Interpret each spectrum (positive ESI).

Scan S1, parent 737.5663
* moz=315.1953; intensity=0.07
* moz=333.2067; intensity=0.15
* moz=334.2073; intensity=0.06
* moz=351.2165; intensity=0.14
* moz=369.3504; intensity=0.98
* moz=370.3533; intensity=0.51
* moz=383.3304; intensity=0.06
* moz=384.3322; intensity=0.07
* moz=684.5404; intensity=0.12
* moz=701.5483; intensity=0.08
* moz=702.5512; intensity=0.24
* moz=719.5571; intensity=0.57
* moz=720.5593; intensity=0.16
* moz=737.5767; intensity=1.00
Ion C47H77O6+, likely [M+H]+ of C47H76O6; structure open. RT 425 s.

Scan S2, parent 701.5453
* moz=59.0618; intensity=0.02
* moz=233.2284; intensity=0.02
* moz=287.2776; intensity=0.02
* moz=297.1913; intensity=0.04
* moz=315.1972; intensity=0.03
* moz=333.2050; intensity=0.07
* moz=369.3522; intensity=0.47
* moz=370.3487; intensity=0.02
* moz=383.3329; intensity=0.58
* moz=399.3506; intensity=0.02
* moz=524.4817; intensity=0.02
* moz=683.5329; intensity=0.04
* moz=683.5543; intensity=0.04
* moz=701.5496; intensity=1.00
Best ion formula, uncertain: C47H73O4+. This scan alone may not settle the call. RT 460 s.
Peak assignments: 315.1972 C20H27O3+; 333.2050 C20H29O4+; 369.3522 C27H45+; 383.3329 C27H43O+; 701.5496 C47H73O4+ (precursor)

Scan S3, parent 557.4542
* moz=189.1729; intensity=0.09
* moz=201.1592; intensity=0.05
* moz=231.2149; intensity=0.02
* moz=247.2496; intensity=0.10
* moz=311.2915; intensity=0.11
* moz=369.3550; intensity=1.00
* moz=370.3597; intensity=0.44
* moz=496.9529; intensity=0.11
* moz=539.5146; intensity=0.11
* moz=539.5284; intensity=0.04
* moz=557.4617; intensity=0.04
Best ion formula, uncertain: C36H61O4+. This scan alone may not settle the call. RT 399 s.
Peak assignments: 369.3550 C27H45+; 557.4617 C36H61O4+ (precursor)

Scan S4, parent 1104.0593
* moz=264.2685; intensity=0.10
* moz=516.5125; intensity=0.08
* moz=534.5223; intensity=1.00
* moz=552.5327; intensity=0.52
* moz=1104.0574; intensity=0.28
Best ion formula, uncertain: C70H139N2O6+. Much of the strong signal is not assigned to this ion. RT 431 s.

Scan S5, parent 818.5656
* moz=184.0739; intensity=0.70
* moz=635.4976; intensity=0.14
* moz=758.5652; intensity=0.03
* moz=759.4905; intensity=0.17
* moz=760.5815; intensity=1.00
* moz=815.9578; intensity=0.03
Best ion formula, uncertain: C47H81NO8P+. RT 398 s.
Peak assignments: 184.0739 C5H15NO4P+

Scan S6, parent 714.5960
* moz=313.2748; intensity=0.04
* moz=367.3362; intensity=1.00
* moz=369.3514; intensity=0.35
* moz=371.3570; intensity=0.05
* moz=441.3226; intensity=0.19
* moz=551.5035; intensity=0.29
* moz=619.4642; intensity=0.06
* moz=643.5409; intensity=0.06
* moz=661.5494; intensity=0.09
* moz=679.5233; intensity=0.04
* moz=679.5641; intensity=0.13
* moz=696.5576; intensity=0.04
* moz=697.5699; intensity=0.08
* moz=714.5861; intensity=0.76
Mass differences fit H2O + NH3 to 679.5641. Formula candidates: C40H80N3O7+ (81% of fragment height). The first would be C40H76N2O7 as [M+NH4]+. Assuming C40H80N3O7+: assigned ions: 697.5699 C40H77N2O7+, 679.5641 C40H75N2O6+, 661.5494 C40H73N2O5+, 643.5409 C40H71N2O4+, 551.5035 C35H67O4+, 441.3226 C25H45O6+, 367.3362 C27H43+, 313.2748 C19H37O3+. RT 423 s.

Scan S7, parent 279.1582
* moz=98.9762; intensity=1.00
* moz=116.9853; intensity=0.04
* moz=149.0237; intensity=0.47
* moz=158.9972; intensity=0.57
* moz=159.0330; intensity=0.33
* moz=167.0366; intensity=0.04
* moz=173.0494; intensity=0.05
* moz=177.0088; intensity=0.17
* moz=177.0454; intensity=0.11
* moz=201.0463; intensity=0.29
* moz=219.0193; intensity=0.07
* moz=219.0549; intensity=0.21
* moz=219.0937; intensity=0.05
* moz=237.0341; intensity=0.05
Likely calcium adduct ion: CaC10H27N2O4+. RT 462 s.

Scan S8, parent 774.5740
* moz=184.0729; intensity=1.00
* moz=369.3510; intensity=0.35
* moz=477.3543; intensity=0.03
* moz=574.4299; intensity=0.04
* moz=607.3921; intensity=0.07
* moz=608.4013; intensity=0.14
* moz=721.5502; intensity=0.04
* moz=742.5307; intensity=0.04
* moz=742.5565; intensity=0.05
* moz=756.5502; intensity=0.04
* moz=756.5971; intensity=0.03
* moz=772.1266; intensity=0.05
Best ion formula, uncertain: C46H81NO6P+. RT 459 s.
Peak assignments: 184.0729 C5H15NO4P+; 369.3510 C27H45+; 721.5502 C43H78O6P+; 742.5565 C45H77NO5P+

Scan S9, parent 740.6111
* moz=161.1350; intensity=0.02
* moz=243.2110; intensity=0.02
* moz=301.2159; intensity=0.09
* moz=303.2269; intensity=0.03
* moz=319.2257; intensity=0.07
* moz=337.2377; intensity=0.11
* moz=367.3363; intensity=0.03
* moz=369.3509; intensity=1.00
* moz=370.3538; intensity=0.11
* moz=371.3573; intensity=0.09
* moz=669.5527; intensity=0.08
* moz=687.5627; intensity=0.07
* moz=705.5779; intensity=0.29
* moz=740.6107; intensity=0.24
Ion C47H82NO5+, likely [M+NH4]+ of C47H78O5; structure open. RT 430 s.
Candidates for C47H78O5 [M+NH4]+, with the chance of each: 0.30 CCCCCC(O)C=CC1C(O)CC(=O)C1CCCCCCC(=O)OC1CCC2(C)C(=CCC3C2CCC2(C)C(C(C)CCCC(C)C)CCC32)C1; 0.70 none of these
Peak assignments: 301.2159 C20H29O2+; 319.2257 C20H31O3+; 337.2377 C20H33O4+; 369.3509 C27H45+

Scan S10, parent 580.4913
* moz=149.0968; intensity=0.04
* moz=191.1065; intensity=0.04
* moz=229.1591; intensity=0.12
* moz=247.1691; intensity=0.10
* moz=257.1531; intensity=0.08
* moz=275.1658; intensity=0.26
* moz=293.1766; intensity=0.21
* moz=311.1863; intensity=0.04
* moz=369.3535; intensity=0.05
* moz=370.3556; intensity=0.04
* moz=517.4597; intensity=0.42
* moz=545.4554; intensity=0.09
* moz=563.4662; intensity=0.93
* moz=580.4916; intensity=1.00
Ion C35H66NO5+, likely [M+NH4]+ of C35H62O5; structure open. RT 410 s.
Peak assignments: 149.0968 C10H13O+; 191.1065 C12H15O2+; 229.1591 C16H21O+; 247.1691 C16H23O2+; 257.1531 C17H21O2+; 275.1658 C17H23O3+; 293.1766 C17H25O4+; 311.1863 C17H27O5+; 517.4597 C34H61O3+; 545.4554 C35H61O4+; 563.4662 C35H63O5+; 580.4916 C35H66NO5+ (precursor)

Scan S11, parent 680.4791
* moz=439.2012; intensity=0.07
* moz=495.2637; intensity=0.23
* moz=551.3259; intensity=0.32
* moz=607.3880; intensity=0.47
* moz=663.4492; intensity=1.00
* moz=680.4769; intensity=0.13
The ion is C42H67NO4P+. This ion alone may not settle the call. RT 458 s.

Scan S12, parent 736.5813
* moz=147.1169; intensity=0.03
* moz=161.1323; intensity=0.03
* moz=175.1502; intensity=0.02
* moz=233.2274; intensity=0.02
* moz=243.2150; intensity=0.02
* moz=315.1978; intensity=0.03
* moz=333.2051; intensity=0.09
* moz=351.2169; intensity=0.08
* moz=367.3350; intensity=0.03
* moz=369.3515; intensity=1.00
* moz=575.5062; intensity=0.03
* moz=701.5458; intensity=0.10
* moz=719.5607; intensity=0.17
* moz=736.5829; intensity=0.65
Mass differences fit NH3 to 719.5607, H2O + NH3 to 701.5458. Formula candidates: C40H83NO8P+ (94% of fragment height). RT 463 s.

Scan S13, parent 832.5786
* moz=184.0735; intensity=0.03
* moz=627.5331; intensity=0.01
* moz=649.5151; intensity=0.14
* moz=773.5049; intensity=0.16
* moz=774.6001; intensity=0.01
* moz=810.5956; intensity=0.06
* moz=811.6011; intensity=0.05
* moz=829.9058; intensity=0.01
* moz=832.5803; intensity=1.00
Best ion formula, uncertain: C46H84NNaO8P+. This scan alone may not settle the call. RT 415 s.

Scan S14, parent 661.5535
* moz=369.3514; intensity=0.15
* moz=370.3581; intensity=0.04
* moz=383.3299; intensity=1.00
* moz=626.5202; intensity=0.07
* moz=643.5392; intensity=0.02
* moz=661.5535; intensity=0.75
Best ion formula, uncertain: C45H73O3+. This ion alone may not settle the call. RT 450 s.
Peak assignments: 369.3514 C27H45+; 383.3299 C27H43O+; 661.5535 C45H73O3+ (precursor)

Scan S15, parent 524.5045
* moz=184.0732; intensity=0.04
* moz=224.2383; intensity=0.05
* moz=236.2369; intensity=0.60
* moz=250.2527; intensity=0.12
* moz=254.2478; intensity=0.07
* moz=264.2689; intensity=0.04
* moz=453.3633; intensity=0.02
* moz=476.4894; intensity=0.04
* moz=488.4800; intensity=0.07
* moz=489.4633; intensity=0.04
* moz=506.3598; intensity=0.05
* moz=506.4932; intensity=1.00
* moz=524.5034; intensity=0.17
Likely the lipid Cer 33:1;O2 (C33H65NO3, [M+H]+). RT 394 s.
Peak assignments: 224.2383 C15H30N+; 236.2369 C16H30N+; 250.2527 C17H32N+; 254.2478 C16H32NO+; 264.2689 C18H34N+; 506.4932 C33H64NO2+; 524.5034 C33H66NO3+ (precursor)

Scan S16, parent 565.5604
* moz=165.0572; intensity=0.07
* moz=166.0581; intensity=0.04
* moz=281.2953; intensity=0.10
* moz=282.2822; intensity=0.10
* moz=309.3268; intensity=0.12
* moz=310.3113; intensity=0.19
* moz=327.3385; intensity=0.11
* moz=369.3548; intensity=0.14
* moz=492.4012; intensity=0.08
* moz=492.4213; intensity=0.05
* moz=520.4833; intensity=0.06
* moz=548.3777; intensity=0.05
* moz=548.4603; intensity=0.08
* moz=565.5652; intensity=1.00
The ion is C36H73N2O2+. This scan alone may not settle the call. RT 465 s.

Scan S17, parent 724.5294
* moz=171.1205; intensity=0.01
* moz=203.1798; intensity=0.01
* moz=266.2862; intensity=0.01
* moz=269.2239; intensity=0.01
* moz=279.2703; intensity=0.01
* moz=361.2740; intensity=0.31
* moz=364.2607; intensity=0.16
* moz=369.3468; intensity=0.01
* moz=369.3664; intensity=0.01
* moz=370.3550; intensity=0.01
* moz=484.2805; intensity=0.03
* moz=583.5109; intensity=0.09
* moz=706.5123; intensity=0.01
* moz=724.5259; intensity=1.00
A weak lead: PE O-36:5, C41H74NO7P, [M+H]+. RT 404 s.
Peak assignments: 361.2740 C23H37O3+; 364.2607 C18H39NO4P+; 484.2805 C25H43NO6P+; 583.5109 C39H67O3+; 724.5259 C41H75NO7P+ (precursor)

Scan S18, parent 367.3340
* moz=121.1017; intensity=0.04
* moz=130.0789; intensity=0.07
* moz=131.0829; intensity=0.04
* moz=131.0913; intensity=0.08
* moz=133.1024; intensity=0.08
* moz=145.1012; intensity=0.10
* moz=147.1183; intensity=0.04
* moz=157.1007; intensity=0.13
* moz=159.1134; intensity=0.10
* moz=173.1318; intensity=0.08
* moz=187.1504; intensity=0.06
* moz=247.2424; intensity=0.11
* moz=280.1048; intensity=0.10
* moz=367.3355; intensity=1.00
Best ion formula, uncertain: C27H43+. Possibly formed in the source. RT 429 s.
Peak assignments: 121.1017 C9H13+; 130.0789 C10H10+•; 133.1024 C10H13+; 145.1012 C11H13+; 147.1183 C11H15+; 157.1007 C12H13+; 173.1318 C13H17+; 247.2424 C18H31+; 367.3355 C27H43+ (precursor)

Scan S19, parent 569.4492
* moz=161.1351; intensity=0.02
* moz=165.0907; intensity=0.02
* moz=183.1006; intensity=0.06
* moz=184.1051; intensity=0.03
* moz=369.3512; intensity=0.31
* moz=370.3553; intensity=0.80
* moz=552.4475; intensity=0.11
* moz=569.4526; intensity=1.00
Best ion formula, uncertain: C35H62NaO4+. This ion alone may not settle the call. RT 445 s.
Peak assignments: 183.1006 C8H16NaO3+; 569.4526 C35H62NaO4+ (precursor)

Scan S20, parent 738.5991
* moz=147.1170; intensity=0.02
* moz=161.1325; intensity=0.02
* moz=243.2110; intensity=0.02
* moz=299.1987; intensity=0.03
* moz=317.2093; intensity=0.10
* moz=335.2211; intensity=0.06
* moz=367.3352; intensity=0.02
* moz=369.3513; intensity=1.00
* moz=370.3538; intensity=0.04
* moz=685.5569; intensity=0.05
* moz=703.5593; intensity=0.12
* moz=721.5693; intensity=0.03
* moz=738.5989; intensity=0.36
[M+NH4]+ of C47H76O5; a weak lead is CCCCCC(O)C=CC1C(O)CC(=O)C1CC=CCCCC(=O)OC1CCC2(C)C(=CCC3C2CCC2(C)C(C(C)CCCC(C)C)CCC32)C1 or something close to it. Likely class: Steroids and steroid derivatives. RT 461 s.
Candidates for C47H76O5 [M+NH4]+, with the chance of each: 0.30 CCCCCC(O)C=CC1C(O)CC(=O)C1CC=CCCCC(=O)OC1CCC2(C)C(=CCC3C2CCC2(C)C(C(C)CCCC(C)C)CCC32)C1; 0.70 none of these
Peak assignments: 335.2211 C20H31O4+; 369.3513 C27H45+; 685.5569 C47H73O3+; 738.5989 C47H80NO5+ (precursor)

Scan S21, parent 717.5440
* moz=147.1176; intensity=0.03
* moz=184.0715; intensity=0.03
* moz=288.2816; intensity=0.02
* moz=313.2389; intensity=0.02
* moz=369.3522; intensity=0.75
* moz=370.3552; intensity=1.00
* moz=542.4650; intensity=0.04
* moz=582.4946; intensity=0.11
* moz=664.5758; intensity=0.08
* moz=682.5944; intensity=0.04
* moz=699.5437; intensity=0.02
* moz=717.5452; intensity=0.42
Best ion formula, uncertain: C45H74NaO5+. This ion alone may not settle the call. RT 461 s.

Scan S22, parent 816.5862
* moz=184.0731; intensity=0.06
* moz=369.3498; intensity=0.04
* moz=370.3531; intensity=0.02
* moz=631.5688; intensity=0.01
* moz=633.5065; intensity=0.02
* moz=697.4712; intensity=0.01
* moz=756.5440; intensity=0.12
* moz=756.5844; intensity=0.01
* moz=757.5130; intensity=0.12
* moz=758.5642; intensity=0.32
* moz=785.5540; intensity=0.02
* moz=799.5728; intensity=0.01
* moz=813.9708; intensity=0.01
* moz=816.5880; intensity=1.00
Ion C46H84NNaO7P+, likely [M+Na]+ of C46H84NO7P; structure open. Likely class: Glycerophospholipids. This scan alone may not settle the call. RT 400 s.
Peak assignments: 756.5440 C44H78NaO6P+•; 757.5130 C43H75NaO7P+; 816.5880 C46H84NNaO7P+ (precursor)

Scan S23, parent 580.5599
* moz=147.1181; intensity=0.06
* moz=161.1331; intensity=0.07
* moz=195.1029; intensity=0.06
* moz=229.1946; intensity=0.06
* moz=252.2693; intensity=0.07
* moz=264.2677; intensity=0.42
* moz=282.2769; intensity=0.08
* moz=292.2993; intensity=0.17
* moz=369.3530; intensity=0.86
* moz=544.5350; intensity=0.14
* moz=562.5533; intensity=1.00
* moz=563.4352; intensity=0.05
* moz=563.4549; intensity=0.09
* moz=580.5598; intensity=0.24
A weak lead: Cer 37:1;O2, C37H73NO3, [M+H]+. RT 465 s.
Peak assignments: 147.1181 C11H15+; 161.1331 C12H17+; 229.1946 C17H25+; 252.2693 C17H34N+; 264.2677 C18H34N+; 292.2993 C20H38N+; 562.5533 C37H72NO2+

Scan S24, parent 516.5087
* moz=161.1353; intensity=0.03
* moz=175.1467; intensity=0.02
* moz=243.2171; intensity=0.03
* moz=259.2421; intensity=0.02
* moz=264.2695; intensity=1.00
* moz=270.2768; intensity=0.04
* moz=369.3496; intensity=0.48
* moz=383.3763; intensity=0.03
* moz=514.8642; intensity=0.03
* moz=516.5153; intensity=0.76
Best ion formula, uncertain: C35H66NO+. RT 432 s.
Peak assignments: 264.2695 C18H34N+; 516.5153 C35H66NO+ (precursor)

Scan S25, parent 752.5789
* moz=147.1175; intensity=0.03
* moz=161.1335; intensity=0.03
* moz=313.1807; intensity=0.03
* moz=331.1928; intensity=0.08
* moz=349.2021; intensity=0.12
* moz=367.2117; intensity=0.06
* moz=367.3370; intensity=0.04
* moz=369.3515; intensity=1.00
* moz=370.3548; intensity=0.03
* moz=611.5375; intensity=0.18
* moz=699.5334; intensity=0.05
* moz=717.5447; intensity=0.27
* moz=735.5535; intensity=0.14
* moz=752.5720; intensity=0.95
Mass differences fit NH3 to 735.5535, H2O + NH3 to 717.5447. Formula candidates: C47H78NO6+ (97% of fragment height); C42H78N3O8+ (100% of fragment height). The first would be C47H74O6 as [M+NH4]+. Assuming C47H78NO6+: main product ions: 735.5535 C47H75O6+, 717.5447 C47H73O5+, 699.5334 C47H71O4+, 611.5375 C41H71O3+, 369.3515 C27H45+, 367.3370 C27H43+, 367.2117 C20H31O6+, 349.2021 C20H29O5+, 331.1928 C20H27O4+. RT 410 s.

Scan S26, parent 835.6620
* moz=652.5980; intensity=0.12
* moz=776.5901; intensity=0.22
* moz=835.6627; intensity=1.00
[M+Na]+ of SM 42:2;O2, C47H93N2O6P. RT 466 s.
Peak assignments: 776.5901 C44H84NNaO6P+; 835.6627 C47H93N2NaO6P+ (precursor)

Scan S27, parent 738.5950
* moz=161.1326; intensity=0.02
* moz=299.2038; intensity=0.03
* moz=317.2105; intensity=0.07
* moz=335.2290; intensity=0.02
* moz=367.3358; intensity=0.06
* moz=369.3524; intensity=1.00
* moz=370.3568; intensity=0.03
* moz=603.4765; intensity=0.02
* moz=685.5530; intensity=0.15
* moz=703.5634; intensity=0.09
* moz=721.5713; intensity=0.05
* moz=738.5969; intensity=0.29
[M+NH4]+ of C47H76O5; a weak lead is CCCCCC(O)C=CC1C(O)CC(=O)C1CC=CCCCC(=O)OC1CCC2(C)C(=CCC3C2CCC2(C)C(C(C)CCCC(C)C)CCC32)C1 or something close to it. Likely class: Steroids and steroid derivatives. RT 432 s.
Candidates for C47H76O5 [M+NH4]+, with the chance of each: 0.30 CCCCCC(O)C=CC1C(O)CC(=O)C1CC=CCCCC(=O)OC1CCC2(C)C(=CCC3C2CCC2(C)C(C(C)CCCC(C)C)CCC32)C1; 0.70 none of these
Peak assignments: 317.2105 C20H29O3+; 367.3358 C27H43+; 369.3524 C27H45+; 685.5530 C47H73O3+; 703.5634 C47H75O4+; 738.5969 C47H80NO5+ (precursor)

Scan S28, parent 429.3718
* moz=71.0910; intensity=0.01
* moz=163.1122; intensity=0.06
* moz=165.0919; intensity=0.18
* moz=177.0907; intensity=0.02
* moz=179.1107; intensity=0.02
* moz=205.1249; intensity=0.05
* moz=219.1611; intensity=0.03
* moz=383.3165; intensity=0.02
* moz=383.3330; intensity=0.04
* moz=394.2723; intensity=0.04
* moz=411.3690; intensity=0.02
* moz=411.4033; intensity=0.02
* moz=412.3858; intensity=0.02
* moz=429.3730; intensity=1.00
The ion is C29H49O2+. This scan alone may not settle the call. RT 396 s.
Peak assignments: 163.1122 C11H15O+; 165.0919 C10H13O2+; 177.0907 C11H13O2+; 383.3330 C27H43O+; 429.3730 C29H49O2+ (precursor)

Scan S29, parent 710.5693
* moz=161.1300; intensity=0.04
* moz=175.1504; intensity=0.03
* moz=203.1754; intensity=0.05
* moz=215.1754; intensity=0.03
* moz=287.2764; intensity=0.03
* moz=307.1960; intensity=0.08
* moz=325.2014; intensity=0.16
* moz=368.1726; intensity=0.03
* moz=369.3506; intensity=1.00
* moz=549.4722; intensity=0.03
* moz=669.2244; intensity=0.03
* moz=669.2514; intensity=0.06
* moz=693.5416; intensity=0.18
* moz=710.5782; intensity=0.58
Best ion formula, uncertain: C45H76NO5+. RT 465 s.
Peak assignments: 325.2014 C18H29O5+; 369.3506 C27H45+; 710.5782 C45H76NO5+ (precursor)

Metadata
Source: Rattus norvegicus
Study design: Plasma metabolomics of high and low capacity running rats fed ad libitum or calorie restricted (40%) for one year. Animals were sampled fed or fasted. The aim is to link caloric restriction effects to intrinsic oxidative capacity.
Run details: treatment: ad libitum feeding; time: 52 weeks of diet; material: plasma; feeding state: Fast; genotype: high capacity runner; method: reversed phase LC-QTOF
Data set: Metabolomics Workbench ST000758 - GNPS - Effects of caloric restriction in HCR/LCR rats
